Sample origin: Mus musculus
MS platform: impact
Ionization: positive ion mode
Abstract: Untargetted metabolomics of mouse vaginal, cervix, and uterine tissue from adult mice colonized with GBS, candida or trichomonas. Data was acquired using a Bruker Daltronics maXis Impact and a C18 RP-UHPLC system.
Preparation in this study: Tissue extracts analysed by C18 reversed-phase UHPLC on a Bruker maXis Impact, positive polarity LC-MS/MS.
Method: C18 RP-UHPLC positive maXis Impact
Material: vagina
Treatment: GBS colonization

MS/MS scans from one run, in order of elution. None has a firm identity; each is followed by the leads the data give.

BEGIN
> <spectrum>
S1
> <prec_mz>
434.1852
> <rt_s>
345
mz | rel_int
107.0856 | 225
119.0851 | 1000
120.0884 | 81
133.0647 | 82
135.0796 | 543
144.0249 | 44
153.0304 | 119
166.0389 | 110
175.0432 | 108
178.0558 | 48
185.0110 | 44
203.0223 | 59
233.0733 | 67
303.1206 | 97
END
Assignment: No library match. Formula: undetermined. Fragments with one fitting formula: 119.0851 C9H11+, 107.0856 C8H11+.

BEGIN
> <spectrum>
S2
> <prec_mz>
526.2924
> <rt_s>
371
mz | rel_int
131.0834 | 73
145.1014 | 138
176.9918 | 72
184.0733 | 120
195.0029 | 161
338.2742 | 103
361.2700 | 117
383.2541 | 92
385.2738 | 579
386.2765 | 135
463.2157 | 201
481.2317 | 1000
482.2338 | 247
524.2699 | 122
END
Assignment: Tentative composition C27H45NO7P+. A better scan would help confirm this.

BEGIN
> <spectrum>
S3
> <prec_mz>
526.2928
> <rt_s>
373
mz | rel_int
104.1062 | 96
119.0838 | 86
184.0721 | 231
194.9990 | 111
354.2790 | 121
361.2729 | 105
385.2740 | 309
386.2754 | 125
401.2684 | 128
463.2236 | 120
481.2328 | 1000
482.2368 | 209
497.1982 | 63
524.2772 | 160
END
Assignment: The ion is C27H45NO7P+. Class: Glycerophospholipids. A better scan would help confirm this.
Peak formulas, by exact mass: 481.2328 C25H38O7P+ (C2H7N lost); 463.2236 C25H36O6P+ (C2H9NO lost); 401.2684 C25H37O4+; 385.2740 C25H37O3+; 361.2729 C23H37O3+; 354.2790 C24H36NO+; 104.1062 C5H14NO+

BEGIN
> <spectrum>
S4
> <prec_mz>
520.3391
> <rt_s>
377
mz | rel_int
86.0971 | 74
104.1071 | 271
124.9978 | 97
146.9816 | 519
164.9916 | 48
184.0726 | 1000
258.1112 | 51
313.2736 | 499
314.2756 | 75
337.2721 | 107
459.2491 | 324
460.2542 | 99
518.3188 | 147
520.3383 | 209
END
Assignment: Likely the lipid LPC 18:2 (C26H50NO7P, [M+H]+). A better scan would help confirm this.
Peak formulas, by exact mass: 520.3383 C26H51NO7P+ (precursor); 337.2721 C21H37O3+; 313.2736 C19H37O3+; 258.1112 C15H16NO3+; 104.1071 C5H14NO+; 86.0971 C5H12N+

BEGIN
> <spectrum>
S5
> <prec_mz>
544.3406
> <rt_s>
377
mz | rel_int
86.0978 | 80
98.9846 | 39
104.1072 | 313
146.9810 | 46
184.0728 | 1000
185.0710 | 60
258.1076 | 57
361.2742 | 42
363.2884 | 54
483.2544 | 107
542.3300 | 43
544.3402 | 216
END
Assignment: A weak lead: LPC 20:4, C28H50NO7P, [M+H]+.
Peak formulas, by exact mass: 544.3402 C28H51NO7P+ (precursor); 363.2884 C23H39O3+; 361.2742 C23H37O3+; 104.1072 C5H14NO+

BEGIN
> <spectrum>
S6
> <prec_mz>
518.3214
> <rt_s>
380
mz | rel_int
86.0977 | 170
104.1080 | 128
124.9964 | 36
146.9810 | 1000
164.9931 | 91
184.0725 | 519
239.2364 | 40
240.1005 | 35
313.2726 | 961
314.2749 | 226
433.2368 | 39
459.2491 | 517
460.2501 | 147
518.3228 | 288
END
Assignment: Likely the lipid LPC 16:0 (C24H50NO7P, [M+Na]+).
Peak formulas, by exact mass: 518.3228 C24H50NNaO7P+ (precursor); 459.2491 C21H41NaO7P+ (C3H9N lost); 313.2726 C19H37O3+; 146.9810 C2H5NaO4P+

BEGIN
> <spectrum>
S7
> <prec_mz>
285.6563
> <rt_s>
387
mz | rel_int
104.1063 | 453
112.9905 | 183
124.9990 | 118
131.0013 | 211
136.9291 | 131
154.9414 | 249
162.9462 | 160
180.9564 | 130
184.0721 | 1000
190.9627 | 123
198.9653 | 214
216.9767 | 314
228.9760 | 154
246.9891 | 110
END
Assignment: Reads as inorganic or metal-containing ion. A better scan would help confirm this.

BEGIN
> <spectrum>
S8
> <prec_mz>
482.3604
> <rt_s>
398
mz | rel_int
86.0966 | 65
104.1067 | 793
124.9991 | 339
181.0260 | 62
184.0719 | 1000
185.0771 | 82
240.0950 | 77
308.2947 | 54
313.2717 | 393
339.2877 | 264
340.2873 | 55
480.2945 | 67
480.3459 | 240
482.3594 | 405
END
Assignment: Likely the lipid LPC O-16:0 (C24H52NO6P, [M+H]+).

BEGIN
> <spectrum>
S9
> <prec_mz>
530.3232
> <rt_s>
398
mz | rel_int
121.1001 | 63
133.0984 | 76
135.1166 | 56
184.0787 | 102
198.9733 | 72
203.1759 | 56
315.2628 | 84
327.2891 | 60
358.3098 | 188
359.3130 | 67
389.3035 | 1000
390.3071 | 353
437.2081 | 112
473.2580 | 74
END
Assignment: The ion is C27H49NO7P+. Class: Glycerophospholipids. A better scan would help confirm this.
Peak formulas, by exact mass: 389.3035 C25H41O3+; 358.3098 C24H40NO+; 327.2891 C20H39O3+; 135.1166 C10H15+; 121.1001 C9H13+

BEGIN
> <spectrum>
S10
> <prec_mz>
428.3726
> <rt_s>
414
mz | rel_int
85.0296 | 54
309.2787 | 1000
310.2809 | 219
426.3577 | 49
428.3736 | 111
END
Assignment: Tentatively CCCCCCCCC=CCCCCCCCC(=O)OCC[N+](C)(CCO)CCO or a related isomer (C25H50NO4, [M]+).
Peak formulas, by exact mass: 428.3736 C25H50NO4+ (precursor); 309.2787 C20H37O2+
Candidates for C25H50NO4 [M]+, with the chance of each: CCCCCCCCC=CCCCCCCCC(=O)OCC[N+](C)(CCO)CCO: 59%; not listed: 41%

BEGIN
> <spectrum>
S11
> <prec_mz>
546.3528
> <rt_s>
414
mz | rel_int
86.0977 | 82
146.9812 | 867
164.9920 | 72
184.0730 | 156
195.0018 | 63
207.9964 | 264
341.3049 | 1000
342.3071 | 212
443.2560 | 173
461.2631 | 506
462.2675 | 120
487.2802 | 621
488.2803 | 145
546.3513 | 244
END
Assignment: Likely the lipid LPC 18:0 (C26H54NO7P, [M+Na]+).
Peak formulas, by exact mass: 546.3513 C26H54NNaO7P+ (precursor); 487.2802 C23H45NaO7P+ (C3H9N lost); 461.2631 C21H43NaO7P+ (C5H11N lost); 341.3049 C21H41O3+; 195.0018 C3H9NaO6P+; 164.9920 C2H7NaO5P+; 146.9812 C2H5NaO4P+

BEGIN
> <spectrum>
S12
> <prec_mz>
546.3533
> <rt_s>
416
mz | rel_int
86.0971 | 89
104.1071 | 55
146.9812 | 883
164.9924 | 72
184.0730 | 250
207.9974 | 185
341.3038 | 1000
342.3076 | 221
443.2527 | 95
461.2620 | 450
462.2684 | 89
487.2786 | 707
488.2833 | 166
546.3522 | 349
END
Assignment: Likely the lipid LPC 18:0 (C26H54NO7P, [M+Na]+).
Peak formulas, by exact mass: 546.3522 C26H54NNaO7P+ (precursor); 487.2786 C23H45NaO7P+ (C3H9N lost); 461.2620 C21H43NaO7P+ (C5H11N lost); 443.2527 C21H41NaO6P+; 341.3038 C21H41O3+; 207.9974 C3H8NNaO6P+; 164.9924 C2H7NaO5P+; 146.9812 C2H5NaO4P+; 104.1071 C5H14NO+; 86.0971 C5H12N+

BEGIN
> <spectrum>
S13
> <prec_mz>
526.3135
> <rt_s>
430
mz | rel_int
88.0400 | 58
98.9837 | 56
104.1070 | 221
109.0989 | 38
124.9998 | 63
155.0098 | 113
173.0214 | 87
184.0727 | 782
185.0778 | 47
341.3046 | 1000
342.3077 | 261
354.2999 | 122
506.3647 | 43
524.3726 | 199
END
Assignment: A weak lead: LPS 18:0, C24H48NO9P, [M+H]+.
Peak formulas, by exact mass: 354.2999 C21H40NO3+; 341.3046 C21H41O3+; 173.0214 C3H10O6P+; 155.0098 C3H8O5P+; 124.9998 C2H6O4P+; 104.1070 C5H14NO+; 98.9837 H4O4P+; 88.0400 C3H6NO2+

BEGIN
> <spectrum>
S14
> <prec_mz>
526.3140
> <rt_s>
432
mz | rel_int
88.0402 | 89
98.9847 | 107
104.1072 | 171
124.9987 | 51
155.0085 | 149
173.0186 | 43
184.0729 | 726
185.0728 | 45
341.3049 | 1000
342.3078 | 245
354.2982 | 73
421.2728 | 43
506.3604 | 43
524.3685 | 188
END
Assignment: A weak lead: LPS 18:0, C24H48NO9P, [M+H]+.
Peak formulas, by exact mass: 354.2982 C21H40NO3+; 341.3049 C21H41O3+; 124.9987 C2H6O4P+; 104.1072 C5H14NO+; 98.9847 H4O4P+

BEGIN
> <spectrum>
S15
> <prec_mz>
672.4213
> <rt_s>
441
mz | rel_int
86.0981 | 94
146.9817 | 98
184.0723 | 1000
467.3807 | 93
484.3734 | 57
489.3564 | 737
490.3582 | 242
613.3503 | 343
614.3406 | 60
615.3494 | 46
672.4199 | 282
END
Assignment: Tentative composition C33H64NNaO9P+.
Peak formulas, by exact mass: 672.4199 C33H64NNaO9P+ (precursor); 614.3406 C29H54NNaO9P+ (C4H10 lost); 489.3564 C30H49O5+; 146.9817 C2H5NaO4P+

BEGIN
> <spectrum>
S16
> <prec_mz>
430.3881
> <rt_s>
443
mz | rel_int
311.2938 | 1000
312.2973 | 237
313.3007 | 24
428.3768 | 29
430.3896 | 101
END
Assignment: Tentatively bis(2-hydroxyethyl)-methyl-(2-octadecanoyloxyethyl)azanium, CCCCCCCCCCCCCCCCCC(=O)OCC[N+](C)(CCO)CCO or a related isomer (C25H52NO4, [M]+).
Peak formulas, by exact mass: 430.3896 C25H52NO4+ (precursor); 311.2938 C20H39O2+
Candidates, with the chance of each: bis(2-hydroxyethyl)-methyl-(2-octadecanoyloxyethyl)azanium, CCCCCCCCCCCCCCCCCC(=O)OCC[N+](C)(CCO)CCO as [M]+: 62%; 2-(2-prop-2-enoxyethoxy)ethyl octadecanoate, C=CCOCCOCCOC(=O)CCCCCCCCCCCCCCCCC as [M+NH4]+: 4%; 2-[2-[2-(methylamino)ethoxy]ethoxy]ethyl octadecanoate, CCCCCCCCCCCCCCCCCC(=O)OCCOCCOCCNC as [M+H]+: 3%; not listed: 31%

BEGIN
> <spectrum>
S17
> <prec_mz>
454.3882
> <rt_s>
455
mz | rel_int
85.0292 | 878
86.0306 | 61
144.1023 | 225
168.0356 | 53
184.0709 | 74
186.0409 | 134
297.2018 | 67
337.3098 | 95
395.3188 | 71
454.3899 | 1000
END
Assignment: The ion is C27H52NO4+. Class: Fatty Acyls. A better scan would help confirm this.
Peak formulas, by exact mass: 454.3899 C27H52NO4+ (precursor); 337.3098 C22H41O2+; 144.1023 C7H14NO2+; 85.0292 C4H5O2+

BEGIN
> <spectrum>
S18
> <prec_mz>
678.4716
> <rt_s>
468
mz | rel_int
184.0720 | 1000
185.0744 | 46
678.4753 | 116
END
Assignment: C35H69NO9P+; most likely C35H68NO9P as [M+H]+. No structure assigned. Class: Glycerophospholipids.

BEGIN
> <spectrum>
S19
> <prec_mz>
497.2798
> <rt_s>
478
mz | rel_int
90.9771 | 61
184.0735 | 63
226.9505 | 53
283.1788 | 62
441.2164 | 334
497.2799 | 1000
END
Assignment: Tentative composition C28H43NaO4P+. Another ion of the same compound would help confirm this.
Peak formulas, by exact mass: 497.2799 C28H43NaO4P+ (precursor); 441.2164 C24H35NaO4P+ (C4H8 lost)

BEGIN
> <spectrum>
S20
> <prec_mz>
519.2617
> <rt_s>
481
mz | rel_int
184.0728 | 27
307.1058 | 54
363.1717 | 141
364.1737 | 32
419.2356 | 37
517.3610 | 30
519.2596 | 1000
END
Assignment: Tentative composition C32H36N2NaO3+. Another ion of the same compound would help confirm this.
Peak formulas, by exact mass: 519.2596 C32H36N2NaO3+ (precursor); 363.1717 C25H24NaO+; 307.1058 C16H16N2NaO3+

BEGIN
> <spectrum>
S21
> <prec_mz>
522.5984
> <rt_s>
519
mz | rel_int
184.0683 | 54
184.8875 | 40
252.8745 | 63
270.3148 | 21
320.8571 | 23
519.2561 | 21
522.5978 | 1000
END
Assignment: The ion is C36H76N+. A better scan would help confirm this.

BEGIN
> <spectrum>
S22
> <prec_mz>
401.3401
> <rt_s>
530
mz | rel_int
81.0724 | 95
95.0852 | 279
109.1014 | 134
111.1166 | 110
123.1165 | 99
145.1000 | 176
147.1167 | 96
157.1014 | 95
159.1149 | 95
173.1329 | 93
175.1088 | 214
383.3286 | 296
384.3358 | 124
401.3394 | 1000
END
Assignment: C27H45O2+; most likely C27H44O2 as [M+H]+. No structure assigned.

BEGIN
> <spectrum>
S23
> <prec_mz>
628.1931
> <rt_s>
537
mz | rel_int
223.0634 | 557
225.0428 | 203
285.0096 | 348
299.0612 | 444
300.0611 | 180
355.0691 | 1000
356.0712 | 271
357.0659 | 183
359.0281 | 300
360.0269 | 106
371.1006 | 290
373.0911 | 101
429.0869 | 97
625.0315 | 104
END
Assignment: Reads as siloxane background ion.

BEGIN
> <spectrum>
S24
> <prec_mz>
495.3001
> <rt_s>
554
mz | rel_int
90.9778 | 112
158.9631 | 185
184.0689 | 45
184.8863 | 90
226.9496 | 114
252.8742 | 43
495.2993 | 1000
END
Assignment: The ion is C29H45NaO3P+. Another ion of the same compound would help confirm this.

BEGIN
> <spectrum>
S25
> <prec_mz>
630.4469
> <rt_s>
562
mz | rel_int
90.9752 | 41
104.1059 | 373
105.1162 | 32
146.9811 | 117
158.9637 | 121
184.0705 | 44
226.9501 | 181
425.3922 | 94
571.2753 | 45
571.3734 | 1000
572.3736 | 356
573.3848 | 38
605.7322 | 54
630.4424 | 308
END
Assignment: A weak lead: LPC 24:0, C32H66NO7P, [M+Na]+. A better scan would help confirm this.
Peak formulas, by exact mass: 630.4424 C32H66NNaO7P+ (precursor); 571.3734 C29H57NaO7P+ (C3H9N lost); 146.9811 C2H5NaO4P+; 104.1059 C5H14NO+

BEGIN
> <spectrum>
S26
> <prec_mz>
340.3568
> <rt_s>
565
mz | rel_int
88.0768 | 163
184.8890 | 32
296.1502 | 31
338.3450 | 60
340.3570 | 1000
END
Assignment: The ion is C22H46NO+. A better scan would help confirm this.

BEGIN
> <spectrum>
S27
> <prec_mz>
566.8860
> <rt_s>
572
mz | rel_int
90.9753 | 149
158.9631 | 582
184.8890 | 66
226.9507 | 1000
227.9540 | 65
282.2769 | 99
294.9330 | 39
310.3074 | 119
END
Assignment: Reads as inorganic or metal-containing ion.

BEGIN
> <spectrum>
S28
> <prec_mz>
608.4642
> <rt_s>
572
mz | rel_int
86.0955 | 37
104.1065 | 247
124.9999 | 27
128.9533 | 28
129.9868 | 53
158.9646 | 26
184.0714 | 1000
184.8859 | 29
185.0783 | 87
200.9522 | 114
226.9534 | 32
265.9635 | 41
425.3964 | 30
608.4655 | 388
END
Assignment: The ion is C32H67NO7P+. A better scan would help confirm this.

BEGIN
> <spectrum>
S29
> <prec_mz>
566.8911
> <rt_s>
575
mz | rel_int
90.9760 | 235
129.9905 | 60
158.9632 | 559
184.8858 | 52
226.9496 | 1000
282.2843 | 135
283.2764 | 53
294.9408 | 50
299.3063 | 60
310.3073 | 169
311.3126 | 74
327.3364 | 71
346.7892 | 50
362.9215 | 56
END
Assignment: Probably not a sample metabolite as such: salt cluster ion, C8O8F12Na5+.
